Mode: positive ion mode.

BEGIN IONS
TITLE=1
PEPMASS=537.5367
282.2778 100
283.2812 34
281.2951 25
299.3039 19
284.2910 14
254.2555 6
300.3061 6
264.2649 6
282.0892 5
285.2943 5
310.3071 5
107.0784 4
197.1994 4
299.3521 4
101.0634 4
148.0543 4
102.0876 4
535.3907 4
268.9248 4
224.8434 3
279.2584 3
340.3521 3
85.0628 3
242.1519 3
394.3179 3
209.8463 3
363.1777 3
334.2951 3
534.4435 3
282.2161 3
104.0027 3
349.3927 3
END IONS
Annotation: Tentative composition C34H69N2O2+. A better scan would help confirm this. Estimated probability 0.73. Observed at 10.6 min.
Fragment ions: 310.3071: C20H40NO+ | 299.3039: C18H39N2O+ | 282.2778: C18H36NO+ | 281.2951: C18H37N2+
Candidates for C34H68N2O2 [M+H]+, with the chance of each: N-[2-(hexadecanoylamino)ethyl]hexadecanamide, CCCCCCCCCCCCCCCC(=O)NCCNC(=O)CCCCCCCCCCCCCCC, p=0.24 | 2-hexyl-N-[2-(2-hexyldecanoylamino)ethyl]decanamide, CCCCCCCCC(CCCCCC)C(=O)NCCNC(=O)C(CCCCCC)CCCCCCCC, p=0.03 | other, p=0.73

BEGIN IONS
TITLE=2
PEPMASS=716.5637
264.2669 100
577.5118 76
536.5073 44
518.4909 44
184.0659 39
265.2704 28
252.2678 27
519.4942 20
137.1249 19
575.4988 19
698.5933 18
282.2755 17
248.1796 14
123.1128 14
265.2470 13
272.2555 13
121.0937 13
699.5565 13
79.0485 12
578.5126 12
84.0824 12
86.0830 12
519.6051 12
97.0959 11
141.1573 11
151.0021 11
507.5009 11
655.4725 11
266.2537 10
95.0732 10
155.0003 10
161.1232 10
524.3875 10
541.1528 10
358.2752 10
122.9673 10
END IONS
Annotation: A weak lead: HexCer 34:1;O3, C40H77NO9, [M+H]+. Observed at 10.7 min.

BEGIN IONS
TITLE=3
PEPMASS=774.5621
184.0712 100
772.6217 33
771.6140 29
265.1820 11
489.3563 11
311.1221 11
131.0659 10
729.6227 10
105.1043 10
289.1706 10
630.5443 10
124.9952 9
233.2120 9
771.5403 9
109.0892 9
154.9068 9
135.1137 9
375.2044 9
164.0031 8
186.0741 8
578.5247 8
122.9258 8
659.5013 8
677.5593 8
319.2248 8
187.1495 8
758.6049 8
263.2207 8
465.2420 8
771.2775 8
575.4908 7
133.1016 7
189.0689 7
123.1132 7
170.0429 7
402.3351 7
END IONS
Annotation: Likely the lipid PC 34:2;O (C42H80NO9P, [M+H]+). Estimated probability 0.75. Observed at 10.9 min.
Fragment ions: 630.5443: C40H72NO4+ | 402.3351: C26H44NO2+ | 375.2044: C22H32O3P+ | 319.2248: C20H31O3+ | 311.1221: C12H24O7P+ | 263.2207: C14H31O4+ | 233.2120: C13H29O3+ | 189.0689: C15H9+ | 170.0429: C7H8NO4+ | 133.1016: C10H13+

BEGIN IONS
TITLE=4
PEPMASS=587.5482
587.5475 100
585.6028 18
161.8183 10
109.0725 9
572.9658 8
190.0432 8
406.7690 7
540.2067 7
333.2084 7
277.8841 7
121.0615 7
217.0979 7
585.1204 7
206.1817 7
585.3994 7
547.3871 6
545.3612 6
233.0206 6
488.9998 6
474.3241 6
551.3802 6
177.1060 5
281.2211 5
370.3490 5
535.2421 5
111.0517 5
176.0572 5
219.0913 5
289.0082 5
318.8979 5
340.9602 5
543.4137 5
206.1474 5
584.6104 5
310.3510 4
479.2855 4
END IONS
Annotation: The ion is C36H72N2NaO2+. This ion alone may not settle the call. Observed at 11.0 min.

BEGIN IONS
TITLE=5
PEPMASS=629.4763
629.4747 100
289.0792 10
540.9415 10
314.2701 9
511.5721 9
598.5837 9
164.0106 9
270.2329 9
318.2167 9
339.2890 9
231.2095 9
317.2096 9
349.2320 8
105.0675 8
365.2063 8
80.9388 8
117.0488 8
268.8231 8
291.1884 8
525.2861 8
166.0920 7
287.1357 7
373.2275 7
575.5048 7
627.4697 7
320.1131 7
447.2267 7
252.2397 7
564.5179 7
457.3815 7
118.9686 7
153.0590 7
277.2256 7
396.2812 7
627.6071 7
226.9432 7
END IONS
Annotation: Tentative composition C37H66NaO6+. This ion alone may not settle the call. Observed at 11.2 min.

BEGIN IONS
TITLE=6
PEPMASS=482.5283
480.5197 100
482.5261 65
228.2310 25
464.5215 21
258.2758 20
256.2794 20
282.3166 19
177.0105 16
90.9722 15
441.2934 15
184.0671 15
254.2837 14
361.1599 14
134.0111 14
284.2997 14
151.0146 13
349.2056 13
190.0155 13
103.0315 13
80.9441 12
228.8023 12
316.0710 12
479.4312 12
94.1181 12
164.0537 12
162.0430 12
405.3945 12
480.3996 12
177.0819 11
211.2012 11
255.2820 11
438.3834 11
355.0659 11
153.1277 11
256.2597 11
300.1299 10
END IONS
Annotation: The ion is C32H68NO+. A better scan would help confirm this. Some main peaks are unassigned, so the spectrum may be mixed. Observed at 11.4 min.

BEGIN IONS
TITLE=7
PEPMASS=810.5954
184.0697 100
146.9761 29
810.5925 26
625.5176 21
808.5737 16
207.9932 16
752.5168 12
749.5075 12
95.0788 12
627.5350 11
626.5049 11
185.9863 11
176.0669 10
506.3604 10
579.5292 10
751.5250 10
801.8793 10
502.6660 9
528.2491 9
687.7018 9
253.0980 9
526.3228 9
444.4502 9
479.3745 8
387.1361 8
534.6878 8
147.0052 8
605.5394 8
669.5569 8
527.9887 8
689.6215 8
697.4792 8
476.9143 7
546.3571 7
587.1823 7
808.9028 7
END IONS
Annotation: Tentative composition C46H85NO8P+. Observed at 11.6 min.

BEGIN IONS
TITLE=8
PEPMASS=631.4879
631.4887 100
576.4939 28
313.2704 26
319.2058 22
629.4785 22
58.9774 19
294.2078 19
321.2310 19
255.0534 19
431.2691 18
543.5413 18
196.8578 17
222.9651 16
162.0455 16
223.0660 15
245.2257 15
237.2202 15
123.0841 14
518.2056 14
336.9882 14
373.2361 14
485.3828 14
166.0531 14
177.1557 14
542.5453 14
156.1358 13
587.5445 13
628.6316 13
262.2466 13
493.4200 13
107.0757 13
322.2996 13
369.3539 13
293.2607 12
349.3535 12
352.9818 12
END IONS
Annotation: Tentative composition C39H67O6+. A better scan would help confirm this. Some main peaks are unassigned, so the spectrum may be mixed. Observed at 11.6 min.

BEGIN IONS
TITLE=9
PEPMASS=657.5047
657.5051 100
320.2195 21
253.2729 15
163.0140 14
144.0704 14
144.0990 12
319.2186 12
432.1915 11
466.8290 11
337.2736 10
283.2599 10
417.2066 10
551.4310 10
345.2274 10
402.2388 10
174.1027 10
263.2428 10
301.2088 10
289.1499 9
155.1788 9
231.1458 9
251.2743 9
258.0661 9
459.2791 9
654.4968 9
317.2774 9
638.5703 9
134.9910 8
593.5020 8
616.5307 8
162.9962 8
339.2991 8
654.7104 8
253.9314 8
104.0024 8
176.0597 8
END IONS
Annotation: Tentative composition C39H70NaO6+. This ion alone may not settle the call. Observed at 11.8 min.

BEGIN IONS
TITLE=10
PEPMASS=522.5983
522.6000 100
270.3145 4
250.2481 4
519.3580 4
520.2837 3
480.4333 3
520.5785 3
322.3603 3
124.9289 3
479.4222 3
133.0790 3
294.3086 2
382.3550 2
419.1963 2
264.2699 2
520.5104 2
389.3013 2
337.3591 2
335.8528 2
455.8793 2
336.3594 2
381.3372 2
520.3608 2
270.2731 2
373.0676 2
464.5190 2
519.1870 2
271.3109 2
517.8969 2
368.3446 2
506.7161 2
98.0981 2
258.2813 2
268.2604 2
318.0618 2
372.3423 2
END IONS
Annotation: Tentative composition C36H76N+. Observed at 11.9 min.

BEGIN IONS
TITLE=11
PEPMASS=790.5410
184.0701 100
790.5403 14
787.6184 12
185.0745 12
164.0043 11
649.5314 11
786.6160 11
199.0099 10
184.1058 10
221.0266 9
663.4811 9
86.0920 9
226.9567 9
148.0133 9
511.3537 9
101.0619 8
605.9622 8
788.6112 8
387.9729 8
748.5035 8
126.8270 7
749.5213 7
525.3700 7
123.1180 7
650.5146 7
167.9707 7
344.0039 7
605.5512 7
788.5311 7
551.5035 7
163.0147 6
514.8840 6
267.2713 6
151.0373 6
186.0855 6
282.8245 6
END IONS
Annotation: Tentative composition C45H77NO8P+. Observed at 12.2 min.

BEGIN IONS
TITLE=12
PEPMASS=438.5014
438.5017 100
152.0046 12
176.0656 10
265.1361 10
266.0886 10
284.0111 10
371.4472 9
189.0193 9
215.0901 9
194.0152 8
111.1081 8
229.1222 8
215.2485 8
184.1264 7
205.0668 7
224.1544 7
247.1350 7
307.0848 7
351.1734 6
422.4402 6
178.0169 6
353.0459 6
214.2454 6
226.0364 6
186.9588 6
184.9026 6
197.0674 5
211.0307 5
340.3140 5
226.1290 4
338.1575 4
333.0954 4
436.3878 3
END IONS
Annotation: Tentative composition C30H64N+. A better scan would help confirm this. Observed at 12.4 min.

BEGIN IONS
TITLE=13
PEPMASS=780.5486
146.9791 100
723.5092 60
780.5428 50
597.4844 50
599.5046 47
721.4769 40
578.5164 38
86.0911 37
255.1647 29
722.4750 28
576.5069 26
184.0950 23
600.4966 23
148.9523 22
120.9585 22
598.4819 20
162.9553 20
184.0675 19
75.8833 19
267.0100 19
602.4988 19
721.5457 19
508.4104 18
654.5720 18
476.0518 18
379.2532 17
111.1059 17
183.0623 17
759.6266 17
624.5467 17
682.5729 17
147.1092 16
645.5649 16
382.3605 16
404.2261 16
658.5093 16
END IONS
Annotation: Tentative composition C42H80NNaO8P+. Estimated probability 0.55. Observed at 12.5 min.
Fragment ions: 780.5428: C42H80NNaO8P+ (precursor) | 722.4750: C38H70NNaO8P+ | 721.5457: C41H79NaO6P+ | 721.4769: C39H71NaO8P+ | 682.5729: C42H77NNaO4+ | 599.5046: C39H67O4+ | 183.0623: C7H12NaO4+

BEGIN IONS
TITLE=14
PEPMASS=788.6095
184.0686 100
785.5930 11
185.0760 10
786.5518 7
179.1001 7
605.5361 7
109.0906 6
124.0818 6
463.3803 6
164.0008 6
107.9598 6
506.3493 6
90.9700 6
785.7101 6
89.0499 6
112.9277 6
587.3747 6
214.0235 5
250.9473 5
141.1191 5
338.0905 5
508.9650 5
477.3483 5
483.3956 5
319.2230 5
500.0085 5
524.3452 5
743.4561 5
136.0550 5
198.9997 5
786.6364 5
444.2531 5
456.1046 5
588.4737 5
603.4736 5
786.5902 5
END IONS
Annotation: The ion is C44H87NO8P+. A better scan would help confirm this. Some main peaks are unassigned, so the spectrum may be mixed. Observed at 12.5 min.

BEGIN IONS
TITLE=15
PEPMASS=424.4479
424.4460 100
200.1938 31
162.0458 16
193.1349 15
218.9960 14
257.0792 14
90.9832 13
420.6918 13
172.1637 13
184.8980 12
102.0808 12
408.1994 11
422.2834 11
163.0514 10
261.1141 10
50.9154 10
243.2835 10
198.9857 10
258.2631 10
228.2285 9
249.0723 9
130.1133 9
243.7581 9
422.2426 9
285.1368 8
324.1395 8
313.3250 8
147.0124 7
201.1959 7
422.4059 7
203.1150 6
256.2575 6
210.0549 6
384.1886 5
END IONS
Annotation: Tentative composition C28H58NO+. A better scan would help confirm this. Some main peaks are unassigned, so the spectrum may be mixed. Observed at 12.5 min.

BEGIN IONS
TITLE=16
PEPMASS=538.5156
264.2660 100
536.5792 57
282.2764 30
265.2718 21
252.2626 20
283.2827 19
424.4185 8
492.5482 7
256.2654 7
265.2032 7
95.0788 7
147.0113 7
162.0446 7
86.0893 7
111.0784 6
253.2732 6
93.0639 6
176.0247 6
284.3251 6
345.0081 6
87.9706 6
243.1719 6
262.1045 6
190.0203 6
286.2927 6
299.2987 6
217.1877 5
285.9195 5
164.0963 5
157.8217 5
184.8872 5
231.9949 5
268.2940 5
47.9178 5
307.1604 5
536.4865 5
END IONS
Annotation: Likely the lipid Cer 34:1;O2 (C34H67NO3, [M+H]+). Estimated probability 0.90. Observed at 12.6 min.
Fragment ions: 282.2764: C18H36NO+ | 264.2660: C18H34N+

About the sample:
Organism listed for the study: Homo sapiens
Mass spectrometer: maXis
Preparation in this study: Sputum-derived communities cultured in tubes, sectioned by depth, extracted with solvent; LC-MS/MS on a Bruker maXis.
Material: sputum culture section
Data set: 3D WinCF Tubes
Tags: cystic fibrosis
